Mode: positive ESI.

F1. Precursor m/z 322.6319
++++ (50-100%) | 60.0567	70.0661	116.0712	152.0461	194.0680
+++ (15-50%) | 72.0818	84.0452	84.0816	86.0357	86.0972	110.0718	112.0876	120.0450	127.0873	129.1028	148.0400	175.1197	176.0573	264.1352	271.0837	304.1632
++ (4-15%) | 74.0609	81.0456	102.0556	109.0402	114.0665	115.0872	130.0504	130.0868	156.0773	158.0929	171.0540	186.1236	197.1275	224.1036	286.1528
Small ions: 116.0712 C5H10NO2+, 115.0872 C5H11N2O+, 114.0665 C4H8N3O+, 112.0876 C5H10N3+, 110.0718 C5H8N3+, 109.0402 C5H5N2O+, 102.0556 C4H8NO2+, 86.0972 C5H12N+, 84.0816 C5H10N+, 84.0452 C4H6NO+, 81.0456 C4H5N2+, 74.0609 C3H8NO+, 72.0818 C4H10N+, 70.0661 C4H8N+. Often a marker: 110.0718 (histidine immonium), 86.0972 (leucine or isoleucine immonium), 84.0816 (lysine or pipecolate immonium); isomers are possible. Elutes at 8.1 min.

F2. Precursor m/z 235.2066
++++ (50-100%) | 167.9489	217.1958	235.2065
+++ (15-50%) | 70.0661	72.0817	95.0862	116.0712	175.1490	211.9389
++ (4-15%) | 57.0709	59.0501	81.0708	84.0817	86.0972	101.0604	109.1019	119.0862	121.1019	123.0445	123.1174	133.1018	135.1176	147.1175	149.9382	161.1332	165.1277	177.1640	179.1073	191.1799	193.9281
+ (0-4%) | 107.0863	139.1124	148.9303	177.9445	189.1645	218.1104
Losses from the precursor: H2O to 217.1958. Small ions: 161.1332 C12H17+, 147.1175 C11H15+, 135.1176 C10H15+, 121.1019 C9H13+, 119.0862 C9H11+, 109.1019 C8H13+, 95.0862 C7H11+, 81.0708 C6H9+. Elutes at 8.1 min.

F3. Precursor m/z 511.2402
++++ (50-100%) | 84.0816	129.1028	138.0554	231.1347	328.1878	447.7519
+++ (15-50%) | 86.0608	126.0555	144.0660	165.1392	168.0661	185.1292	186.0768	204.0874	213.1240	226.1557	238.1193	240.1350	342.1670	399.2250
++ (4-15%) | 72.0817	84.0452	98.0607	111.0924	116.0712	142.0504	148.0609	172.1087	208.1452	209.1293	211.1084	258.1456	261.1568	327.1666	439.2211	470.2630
Small ions: 172.1087 C7H14N3O2+, 165.1392 C10H17N2+, 144.0660 C6H10NO3+, 142.0504 C6H8NO3+, 129.1028 C6H13N2O+, 126.0555 C6H8NO2+, 116.0712 C5H10NO2+, 111.0924 C6H11N2+, 98.0607 C5H8NO+, 86.0608 C4H8NO+, 84.0816 C5H10N+, 84.0452 C4H6NO+, 72.0817 C4H10N+. Often a marker: 84.0816 (lysine or pipecolate immonium); isomers are possible. Elutes at 8.0 min.

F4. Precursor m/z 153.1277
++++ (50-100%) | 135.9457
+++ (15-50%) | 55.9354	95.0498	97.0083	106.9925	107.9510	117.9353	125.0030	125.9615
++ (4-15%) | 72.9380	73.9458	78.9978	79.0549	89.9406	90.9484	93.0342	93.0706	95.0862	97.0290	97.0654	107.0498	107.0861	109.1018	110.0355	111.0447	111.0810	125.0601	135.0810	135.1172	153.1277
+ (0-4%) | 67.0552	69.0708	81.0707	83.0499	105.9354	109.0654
C10H17O+; most likely C10H16O as [M+H]+. No structure assigned. Much of the strong signal is not assigned to this ion. Elutes at 8.0 min.

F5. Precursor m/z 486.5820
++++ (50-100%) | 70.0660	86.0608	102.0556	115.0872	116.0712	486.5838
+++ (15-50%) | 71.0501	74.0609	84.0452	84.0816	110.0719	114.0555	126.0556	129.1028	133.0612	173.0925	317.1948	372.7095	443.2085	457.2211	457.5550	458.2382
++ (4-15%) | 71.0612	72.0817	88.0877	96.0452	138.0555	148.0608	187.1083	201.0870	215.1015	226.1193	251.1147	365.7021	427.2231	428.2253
Small ions: 173.0925 C7H13N2O3+, 138.0555 C7H8NO2+, 129.1028 C6H13N2O+, 126.0556 C6H8NO2+, 116.0712 C5H10NO2+, 115.0872 C5H11N2O+, 114.0555 C5H8NO2+, 110.0719 C5H8N3+, 102.0556 C4H8NO2+, 96.0452 C5H6NO+, 88.0877 C3H10N3+, 86.0608 C4H8NO+, 84.0816 C5H10N+, 84.0452 C4H6NO+, 74.0609 C3H8NO+, 72.0817 C4H10N+, 71.0612 C3H7N2+, 71.0501 C4H7O+, 70.0660 C4H8N+. Often a marker: 110.0719 (histidine immonium), 84.0816 (lysine or pipecolate immonium), 84.0452 (glutamate or glutamine fragment); isomers are possible. Elutes at 8.0 min.

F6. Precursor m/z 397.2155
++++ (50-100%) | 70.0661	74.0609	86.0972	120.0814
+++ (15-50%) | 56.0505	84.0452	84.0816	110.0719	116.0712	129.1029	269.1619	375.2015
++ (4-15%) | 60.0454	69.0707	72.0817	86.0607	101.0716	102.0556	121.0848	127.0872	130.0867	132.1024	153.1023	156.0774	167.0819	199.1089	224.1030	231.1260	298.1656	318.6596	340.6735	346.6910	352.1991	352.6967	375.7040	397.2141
Small ions: 156.0774 C6H10N3O2+, 132.1024 C6H14NO2+, 130.0867 C6H12NO2+, 129.1029 C6H13N2O+, 127.0872 C6H11N2O+, 120.0814 C8H10N+, 116.0712 C5H10NO2+, 110.0719 C5H8N3+, 102.0556 C4H8NO2+, 101.0716 C4H9N2O+, 86.0972 C5H12N+, 86.0607 C4H8NO+, 84.0816 C5H10N+, 84.0452 C4H6NO+, 74.0609 C3H8NO+, 72.0817 C4H10N+, 70.0661 C4H8N+, 69.0707 C5H9+, 60.0454 C2H6NO+. Often a marker: 120.0814 (phenylalanine immonium), 110.0719 (histidine immonium), 86.0972 (leucine or isoleucine immonium); isomers are possible. Elutes at 7.9 min.

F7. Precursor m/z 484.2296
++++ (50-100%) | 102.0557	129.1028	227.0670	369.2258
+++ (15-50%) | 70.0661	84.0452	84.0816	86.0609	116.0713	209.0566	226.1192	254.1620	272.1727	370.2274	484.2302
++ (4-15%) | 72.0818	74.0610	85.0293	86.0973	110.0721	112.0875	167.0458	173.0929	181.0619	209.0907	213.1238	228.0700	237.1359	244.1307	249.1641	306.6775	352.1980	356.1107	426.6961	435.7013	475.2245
Small ions: 173.0929 C7H13N2O3+, 129.1028 C6H13N2O+, 116.0713 C5H10NO2+, 112.0875 C5H10N3+, 110.0721 C5H8N3+, 102.0557 C4H8NO2+, 86.0973 C5H12N+, 86.0609 C4H8NO+, 85.0293 C4H5O2+, 84.0816 C5H10N+, 84.0452 C4H6NO+, 74.0610 C3H8NO+, 72.0818 C4H10N+, 70.0661 C4H8N+. Often a marker: 84.0816 (lysine or pipecolate immonium), 84.0452 (glutamate or glutamine fragment), 70.0661 (proline immonium); isomers are possible. Elutes at 8.0 min.

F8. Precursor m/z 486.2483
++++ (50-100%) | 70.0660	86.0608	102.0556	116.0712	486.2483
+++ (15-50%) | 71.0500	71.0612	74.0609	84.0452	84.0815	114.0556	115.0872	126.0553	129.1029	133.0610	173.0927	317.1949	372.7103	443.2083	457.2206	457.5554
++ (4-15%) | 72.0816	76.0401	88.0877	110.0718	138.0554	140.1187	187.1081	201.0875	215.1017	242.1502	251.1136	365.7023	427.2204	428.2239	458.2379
Small ions: 173.0927 C7H13N2O3+, 140.1187 C7H14N3+, 129.1029 C6H13N2O+, 116.0712 C5H10NO2+, 115.0872 C5H11N2O+, 114.0556 C5H8NO2+, 110.0718 C5H8N3+, 102.0556 C4H8NO2+, 88.0877 C3H10N3+, 86.0608 C4H8NO+, 84.0815 C5H10N+, 84.0452 C4H6NO+, 76.0401 C2H6NO2+, 74.0609 C3H8NO+, 72.0816 C4H10N+, 71.0612 C3H7N2+, 71.0500 C4H7O+, 70.0660 C4H8N+. Often a marker: 84.0815 (lysine or pipecolate immonium), 84.0452 (glutamate or glutamine fragment), 70.0660 (proline immonium); isomers are possible. Elutes at 8.0 min.

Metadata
Source given for the study: C57BL/6
Instrument: Q-Exactive
Study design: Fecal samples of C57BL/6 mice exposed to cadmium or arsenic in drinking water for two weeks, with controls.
Run details: method: nanoLC Q-Exactive positive DDA
Dataset: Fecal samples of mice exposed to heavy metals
